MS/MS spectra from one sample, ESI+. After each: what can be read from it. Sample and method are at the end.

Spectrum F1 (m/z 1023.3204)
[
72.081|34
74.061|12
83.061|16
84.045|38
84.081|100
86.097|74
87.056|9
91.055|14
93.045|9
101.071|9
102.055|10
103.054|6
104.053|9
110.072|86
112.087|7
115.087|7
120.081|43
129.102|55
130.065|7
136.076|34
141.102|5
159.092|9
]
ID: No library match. No confident formula. Small ions: 159.092 C10H11N2+, 130.065 C9H8N+, 120.081 C8H10N+, 115.087 C5H11N2O+, 110.072 C5H8N3+, 103.054 C8H7+, 102.055 C4H8NO2+, 101.071 C4H9N2O+, 93.045 C5H5N2+, 91.055 C7H7+, 87.056 C3H7N2O+, 86.097 C5H12N+, 84.081 C5H10N+, 84.045 C4H6NO+, 83.061 C4H7N2+, 74.061 C3H8NO+, 72.081 C4H10N+. Retention time: 353 s.

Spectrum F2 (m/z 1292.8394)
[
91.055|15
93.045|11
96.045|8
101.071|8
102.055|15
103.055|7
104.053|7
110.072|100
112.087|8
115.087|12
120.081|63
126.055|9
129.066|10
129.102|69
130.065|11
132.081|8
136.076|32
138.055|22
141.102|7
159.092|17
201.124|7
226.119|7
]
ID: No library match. No confident formula. Small ions: 159.092 C10H11N2+, 138.055 C7H8NO2+, 132.081 C9H10N+, 130.065 C9H8N+, 129.066 C5H9N2O2+, 120.081 C8H10N+, 115.087 C5H11N2O+, 112.087 C5H10N3+, 110.072 C5H8N3+, 103.055 C8H7+, 102.055 C4H8NO2+, 101.071 C4H9N2O+, 96.045 C5H6NO+, 93.045 C5H5N2+, 91.055 C7H7+. Retention time: 354 s.

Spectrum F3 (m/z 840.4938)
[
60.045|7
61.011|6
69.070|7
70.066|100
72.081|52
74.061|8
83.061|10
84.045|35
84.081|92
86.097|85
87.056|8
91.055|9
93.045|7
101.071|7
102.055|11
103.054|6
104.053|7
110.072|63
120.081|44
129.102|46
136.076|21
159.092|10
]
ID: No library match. No confident formula. Small ions: 159.092 C10H11N2+, 120.081 C8H10N+, 110.072 C5H8N3+, 103.054 C8H7+, 102.055 C4H8NO2+, 101.071 C4H9N2O+, 93.045 C5H5N2+, 91.055 C7H7+, 87.056 C3H7N2O+, 86.097 C5H12N+, 84.081 C5H10N+, 84.045 C4H6NO+, 83.061 C4H7N2+, 74.061 C3H8NO+, 72.081 C4H10N+, 70.066 C4H8N+, 69.070 C5H9+, 60.045 C2H6NO+. Retention time: 355 s.

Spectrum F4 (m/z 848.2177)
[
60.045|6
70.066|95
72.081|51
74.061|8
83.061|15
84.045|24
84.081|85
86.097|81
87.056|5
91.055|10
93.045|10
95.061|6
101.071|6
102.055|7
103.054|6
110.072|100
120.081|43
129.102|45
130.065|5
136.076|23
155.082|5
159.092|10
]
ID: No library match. No confident formula. Small ions: 159.092 C10H11N2+, 130.065 C9H8N+, 120.081 C8H10N+, 110.072 C5H8N3+, 103.054 C8H7+, 102.055 C4H8NO2+, 101.071 C4H9N2O+, 95.061 C5H7N2+, 93.045 C5H5N2+, 91.055 C7H7+, 87.056 C3H7N2O+, 86.097 C5H12N+, 84.081 C5H10N+, 84.045 C4H6NO+, 83.061 C4H7N2+, 74.061 C3H8NO+, 72.081 C4H10N+, 70.066 C4H8N+, 60.045 C2H6NO+. Retention time: 355 s.

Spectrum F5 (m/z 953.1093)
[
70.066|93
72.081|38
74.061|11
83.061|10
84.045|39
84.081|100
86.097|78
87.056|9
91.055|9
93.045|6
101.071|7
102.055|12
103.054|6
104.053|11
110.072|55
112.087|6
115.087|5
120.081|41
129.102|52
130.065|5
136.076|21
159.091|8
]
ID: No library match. No confident formula. Small ions: 159.091 C10H11N2+, 130.065 C9H8N+, 120.081 C8H10N+, 112.087 C5H10N3+, 110.072 C5H8N3+, 103.054 C8H7+, 102.055 C4H8NO2+, 101.071 C4H9N2O+, 93.045 C5H5N2+, 91.055 C7H7+, 87.056 C3H7N2O+, 86.097 C5H12N+, 84.081 C5H10N+, 84.045 C4H6NO+, 83.061 C4H7N2+, 74.061 C3H8NO+, 72.081 C4H10N+, 70.066 C4H8N+. Retention time: 356 s.

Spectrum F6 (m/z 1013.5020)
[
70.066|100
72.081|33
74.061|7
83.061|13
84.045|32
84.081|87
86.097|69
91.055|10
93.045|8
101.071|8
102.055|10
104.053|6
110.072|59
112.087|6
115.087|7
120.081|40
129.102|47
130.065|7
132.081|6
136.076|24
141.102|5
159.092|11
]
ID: Tentative composition C44H84N2NaO18P2+. Another ion of the same compound would help confirm this. (p = 0.52). Retention time: 356 s.
Annotated peaks: 70.066 C4H8N+ | 72.081 C4H10N+ | 74.061 C3H8NO+ | 83.061 C4H7N2+ | 84.045 C4H6NO+ | 84.081 C5H10N+ | 86.097 C5H12N+ | 91.055 C7H7+ | 93.045 C5H5N2+ | 101.071 C4H9N2O+ | 102.055 C4H8NO2+ | 115.087 C5H11N2O+ | 120.081 C8H10N+ | 129.102 C6H13N2O+ | 130.065 C9H8N+ | 132.081 C9H10N+ | 136.076 C8H10NO+ | 141.102 C7H13N2O+

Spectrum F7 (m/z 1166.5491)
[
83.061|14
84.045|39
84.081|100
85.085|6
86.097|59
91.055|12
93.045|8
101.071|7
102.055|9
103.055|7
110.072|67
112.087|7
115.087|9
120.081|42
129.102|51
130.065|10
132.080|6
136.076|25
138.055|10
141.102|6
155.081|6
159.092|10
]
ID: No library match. No confident formula. Small ions: 159.092 C10H11N2+, 132.080 C9H10N+, 130.065 C9H8N+, 120.081 C8H10N+, 115.087 C5H11N2O+, 112.087 C5H10N3+, 110.072 C5H8N3+, 103.055 C8H7+, 102.055 C4H8NO2+, 101.071 C4H9N2O+, 93.045 C5H5N2+, 91.055 C7H7+, 86.097 C5H12N+, 84.081 C5H10N+, 84.045 C4H6NO+, 83.061 C4H7N2+. Retention time: 357 s.

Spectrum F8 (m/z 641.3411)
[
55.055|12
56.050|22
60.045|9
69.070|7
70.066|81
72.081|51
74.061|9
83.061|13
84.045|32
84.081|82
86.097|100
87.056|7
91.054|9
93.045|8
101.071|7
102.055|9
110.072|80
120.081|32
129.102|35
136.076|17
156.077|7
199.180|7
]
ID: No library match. No confident formula. Small ions: 156.077 C6H10N3O2+, 120.081 C8H10N+, 110.072 C5H8N3+, 102.055 C4H8NO2+, 101.071 C4H9N2O+, 93.045 C5H5N2+, 91.054 C7H7+, 87.056 C3H7N2O+, 86.097 C5H12N+, 84.081 C5H10N+, 84.045 C4H6NO+, 83.061 C4H7N2+, 74.061 C3H8NO+, 72.081 C4H10N+, 70.066 C4H8N+, 69.070 C5H9+, 60.045 C2H6NO+, 56.050 C3H6N+, 55.055 C4H7+. Retention time: 358 s.

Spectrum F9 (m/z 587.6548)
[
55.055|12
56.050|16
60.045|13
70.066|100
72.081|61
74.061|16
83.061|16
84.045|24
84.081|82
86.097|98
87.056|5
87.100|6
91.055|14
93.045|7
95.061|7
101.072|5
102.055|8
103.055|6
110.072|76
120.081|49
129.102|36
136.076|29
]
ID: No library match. No confident formula. Small ions: 120.081 C8H10N+, 110.072 C5H8N3+, 103.055 C8H7+, 102.055 C4H8NO2+, 101.072 C4H9N2O+, 95.061 C5H7N2+, 93.045 C5H5N2+, 91.055 C7H7+, 87.056 C3H7N2O+, 86.097 C5H12N+, 84.081 C5H10N+, 84.045 C4H6NO+, 83.061 C4H7N2+, 74.061 C3H8NO+, 72.081 C4H10N+, 70.066 C4H8N+, 60.045 C2H6NO+, 56.050 C3H6N+, 55.055 C4H7+. Retention time: 358 s.

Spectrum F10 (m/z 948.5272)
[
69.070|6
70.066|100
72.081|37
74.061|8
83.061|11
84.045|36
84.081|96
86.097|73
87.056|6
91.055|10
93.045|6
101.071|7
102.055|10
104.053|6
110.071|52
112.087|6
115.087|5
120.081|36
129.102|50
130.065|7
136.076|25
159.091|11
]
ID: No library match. No confident formula. Small ions: 159.091 C10H11N2+, 130.065 C9H8N+, 120.081 C8H10N+, 115.087 C5H11N2O+, 112.087 C5H10N3+, 110.071 C5H8N3+, 102.055 C4H8NO2+, 101.071 C4H9N2O+, 93.045 C5H5N2+, 91.055 C7H7+, 87.056 C3H7N2O+, 86.097 C5H12N+, 84.081 C5H10N+, 84.045 C4H6NO+, 83.061 C4H7N2+, 74.061 C3H8NO+, 72.081 C4H10N+, 70.066 C4H8N+, 69.070 C5H9+. Retention time: 359 s.

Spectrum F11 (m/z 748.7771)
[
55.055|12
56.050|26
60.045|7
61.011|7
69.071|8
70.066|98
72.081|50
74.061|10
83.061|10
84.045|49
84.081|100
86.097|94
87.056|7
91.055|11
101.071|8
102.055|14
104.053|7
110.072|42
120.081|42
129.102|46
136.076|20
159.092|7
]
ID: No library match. No confident formula. Small ions: 159.092 C10H11N2+, 120.081 C8H10N+, 110.072 C5H8N3+, 102.055 C4H8NO2+, 101.071 C4H9N2O+, 91.055 C7H7+, 87.056 C3H7N2O+, 86.097 C5H12N+, 84.081 C5H10N+, 84.045 C4H6NO+, 83.061 C4H7N2+, 74.061 C3H8NO+, 72.081 C4H10N+, 70.066 C4H8N+, 69.071 C5H9+, 60.045 C2H6NO+, 56.050 C3H6N+, 55.055 C4H7+. Retention time: 360 s.

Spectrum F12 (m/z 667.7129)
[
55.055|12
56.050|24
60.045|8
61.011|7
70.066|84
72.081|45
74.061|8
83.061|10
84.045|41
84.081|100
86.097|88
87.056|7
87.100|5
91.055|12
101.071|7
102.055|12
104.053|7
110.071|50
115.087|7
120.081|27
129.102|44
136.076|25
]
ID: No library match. No confident formula. Small ions: 120.081 C8H10N+, 115.087 C5H11N2O+, 110.071 C5H8N3+, 102.055 C4H8NO2+, 101.071 C4H9N2O+, 91.055 C7H7+, 87.056 C3H7N2O+, 86.097 C5H12N+, 84.081 C5H10N+, 84.045 C4H6NO+, 83.061 C4H7N2+, 74.061 C3H8NO+, 72.081 C4H10N+, 70.066 C4H8N+, 60.045 C2H6NO+, 56.050 C3H6N+, 55.055 C4H7+. Retention time: 360 s.

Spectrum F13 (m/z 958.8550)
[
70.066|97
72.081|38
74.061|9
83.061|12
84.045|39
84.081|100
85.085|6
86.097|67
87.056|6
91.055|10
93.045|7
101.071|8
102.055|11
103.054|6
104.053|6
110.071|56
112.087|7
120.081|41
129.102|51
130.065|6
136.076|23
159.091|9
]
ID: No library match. No confident formula. Small ions: 159.091 C10H11N2+, 130.065 C9H8N+, 120.081 C8H10N+, 112.087 C5H10N3+, 110.071 C5H8N3+, 103.054 C8H7+, 102.055 C4H8NO2+, 101.071 C4H9N2O+, 93.045 C5H5N2+, 91.055 C7H7+, 87.056 C3H7N2O+, 86.097 C5H12N+, 84.081 C5H10N+, 84.045 C4H6NO+, 83.061 C4H7N2+, 74.061 C3H8NO+, 72.081 C4H10N+, 70.066 C4H8N+. Retention time: 361 s.

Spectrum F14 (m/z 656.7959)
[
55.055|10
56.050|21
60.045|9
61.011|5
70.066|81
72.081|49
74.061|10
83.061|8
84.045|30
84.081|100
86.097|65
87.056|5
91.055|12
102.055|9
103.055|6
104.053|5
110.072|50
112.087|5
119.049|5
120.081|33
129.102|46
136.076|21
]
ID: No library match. No confident formula. Small ions: 120.081 C8H10N+, 112.087 C5H10N3+, 110.072 C5H8N3+, 103.055 C8H7+, 102.055 C4H8NO2+, 91.055 C7H7+, 87.056 C3H7N2O+, 86.097 C5H12N+, 84.081 C5H10N+, 84.045 C4H6NO+, 83.061 C4H7N2+, 74.061 C3H8NO+, 72.081 C4H10N+, 70.066 C4H8N+, 60.045 C2H6NO+, 56.050 C3H6N+, 55.055 C4H7+. Retention time: 361 s.

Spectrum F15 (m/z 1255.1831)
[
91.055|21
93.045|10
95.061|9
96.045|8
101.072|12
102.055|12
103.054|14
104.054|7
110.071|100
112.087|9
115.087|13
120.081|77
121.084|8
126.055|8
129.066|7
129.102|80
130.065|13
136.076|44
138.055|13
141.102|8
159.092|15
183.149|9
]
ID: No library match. No confident formula. Small ions: 159.092 C10H11N2+, 138.055 C7H8NO2+, 130.065 C9H8N+, 129.066 C5H9N2O2+, 126.055 C6H8NO2+, 120.081 C8H10N+, 115.087 C5H11N2O+, 112.087 C5H10N3+, 110.071 C5H8N3+, 103.054 C8H7+, 102.055 C4H8NO2+, 101.072 C4H9N2O+, 96.045 C5H6NO+, 95.061 C5H7N2+, 93.045 C5H5N2+, 91.055 C7H7+. Retention time: 361 s.

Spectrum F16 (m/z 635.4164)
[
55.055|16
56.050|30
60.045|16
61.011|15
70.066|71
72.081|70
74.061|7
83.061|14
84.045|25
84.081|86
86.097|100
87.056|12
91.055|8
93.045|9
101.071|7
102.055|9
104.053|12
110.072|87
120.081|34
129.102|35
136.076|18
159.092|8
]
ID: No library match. No confident formula. Small ions: 159.092 C10H11N2+, 120.081 C8H10N+, 110.072 C5H8N3+, 102.055 C4H8NO2+, 101.071 C4H9N2O+, 93.045 C5H5N2+, 91.055 C7H7+, 87.056 C3H7N2O+, 86.097 C5H12N+, 84.081 C5H10N+, 84.045 C4H6NO+, 83.061 C4H7N2+, 74.061 C3H8NO+, 72.081 C4H10N+, 70.066 C4H8N+, 60.045 C2H6NO+, 56.050 C3H6N+, 55.055 C4H7+. Retention time: 362 s.

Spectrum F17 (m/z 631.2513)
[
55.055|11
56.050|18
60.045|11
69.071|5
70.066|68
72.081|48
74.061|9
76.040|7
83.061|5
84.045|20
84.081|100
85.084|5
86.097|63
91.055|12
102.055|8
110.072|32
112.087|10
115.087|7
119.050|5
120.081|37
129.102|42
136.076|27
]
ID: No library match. No confident formula. Small ions: 120.081 C8H10N+, 115.087 C5H11N2O+, 112.087 C5H10N3+, 110.072 C5H8N3+, 102.055 C4H8NO2+, 91.055 C7H7+, 86.097 C5H12N+, 84.081 C5H10N+, 84.045 C4H6NO+, 76.040 C2H6NO2+, 74.061 C3H8NO+, 72.081 C4H10N+, 70.066 C4H8N+, 69.071 C5H9+, 60.045 C2H6NO+, 56.050 C3H6N+, 55.055 C4H7+. Retention time: 362 s.

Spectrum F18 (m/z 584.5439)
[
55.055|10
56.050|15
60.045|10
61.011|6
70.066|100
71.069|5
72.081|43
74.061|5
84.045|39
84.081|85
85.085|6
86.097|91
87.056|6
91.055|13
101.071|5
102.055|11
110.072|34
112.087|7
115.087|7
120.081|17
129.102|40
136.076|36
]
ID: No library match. No confident formula. Small ions: 120.081 C8H10N+, 115.087 C5H11N2O+, 112.087 C5H10N3+, 110.072 C5H8N3+, 102.055 C4H8NO2+, 101.071 C4H9N2O+, 91.055 C7H7+, 87.056 C3H7N2O+, 86.097 C5H12N+, 84.081 C5H10N+, 84.045 C4H6NO+, 74.061 C3H8NO+, 72.081 C4H10N+, 70.066 C4H8N+, 60.045 C2H6NO+, 56.050 C3H6N+, 55.055 C4H7+. Retention time: 362 s.

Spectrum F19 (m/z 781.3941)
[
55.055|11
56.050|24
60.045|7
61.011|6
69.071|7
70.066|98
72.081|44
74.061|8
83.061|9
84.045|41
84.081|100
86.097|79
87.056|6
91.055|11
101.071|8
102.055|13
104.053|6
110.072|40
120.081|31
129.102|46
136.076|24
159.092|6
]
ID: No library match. No confident formula. Small ions: 159.092 C10H11N2+, 120.081 C8H10N+, 110.072 C5H8N3+, 102.055 C4H8NO2+, 101.071 C4H9N2O+, 91.055 C7H7+, 87.056 C3H7N2O+, 86.097 C5H12N+, 84.081 C5H10N+, 84.045 C4H6NO+, 83.061 C4H7N2+, 74.061 C3H8NO+, 72.081 C4H10N+, 70.066 C4H8N+, 69.071 C5H9+, 60.045 C2H6NO+, 56.050 C3H6N+, 55.055 C4H7+. Retention time: 363 s.

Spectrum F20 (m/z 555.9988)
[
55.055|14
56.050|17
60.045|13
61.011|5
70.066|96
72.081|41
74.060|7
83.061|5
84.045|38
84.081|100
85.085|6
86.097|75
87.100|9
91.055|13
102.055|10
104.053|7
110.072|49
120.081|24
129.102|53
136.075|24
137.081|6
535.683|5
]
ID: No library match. No confident formula. Small ions: 120.081 C8H10N+, 110.072 C5H8N3+, 102.055 C4H8NO2+, 91.055 C7H7+, 86.097 C5H12N+, 84.081 C5H10N+, 84.045 C4H6NO+, 74.060 C3H8NO+, 72.081 C4H10N+, 70.066 C4H8N+, 60.045 C2H6NO+, 56.050 C3H6N+, 55.055 C4H7+. Retention time: 363 s.

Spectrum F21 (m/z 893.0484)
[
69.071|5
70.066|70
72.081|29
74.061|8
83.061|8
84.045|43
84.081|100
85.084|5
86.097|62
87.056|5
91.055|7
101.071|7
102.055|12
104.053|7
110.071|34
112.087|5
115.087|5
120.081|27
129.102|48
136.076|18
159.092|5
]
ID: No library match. No confident formula. Small ions: 159.092 C10H11N2+, 120.081 C8H10N+, 115.087 C5H11N2O+, 112.087 C5H10N3+, 110.071 C5H8N3+, 102.055 C4H8NO2+, 101.071 C4H9N2O+, 91.055 C7H7+, 87.056 C3H7N2O+, 86.097 C5H12N+, 84.081 C5H10N+, 84.045 C4H6NO+, 83.061 C4H7N2+, 74.061 C3H8NO+, 72.081 C4H10N+, 70.066 C4H8N+. Retention time: 363 s.

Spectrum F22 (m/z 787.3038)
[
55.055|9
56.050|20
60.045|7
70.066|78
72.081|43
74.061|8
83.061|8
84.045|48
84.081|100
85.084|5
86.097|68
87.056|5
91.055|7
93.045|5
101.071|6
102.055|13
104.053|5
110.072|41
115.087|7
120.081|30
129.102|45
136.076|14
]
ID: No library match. No confident formula. Small ions: 120.081 C8H10N+, 115.087 C5H11N2O+, 110.072 C5H8N3+, 102.055 C4H8NO2+, 101.071 C4H9N2O+, 93.045 C5H5N2+, 91.055 C7H7+, 87.056 C3H7N2O+, 86.097 C5H12N+, 84.081 C5H10N+, 84.045 C4H6NO+, 83.061 C4H7N2+, 74.061 C3H8NO+, 72.081 C4H10N+, 70.066 C4H8N+, 60.045 C2H6NO+, 56.050 C3H6N+, 55.055 C4H7+. Retention time: 366 s.

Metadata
Species: Golden Syrian hamster
Mass spectrometer: Q Exactive Plus
Study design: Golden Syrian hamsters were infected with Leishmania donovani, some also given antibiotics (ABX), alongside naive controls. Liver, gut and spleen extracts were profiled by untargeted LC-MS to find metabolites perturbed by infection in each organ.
Health: infected with Leishmania donovani
Treatment: no antibiotics
Material: liver
Method: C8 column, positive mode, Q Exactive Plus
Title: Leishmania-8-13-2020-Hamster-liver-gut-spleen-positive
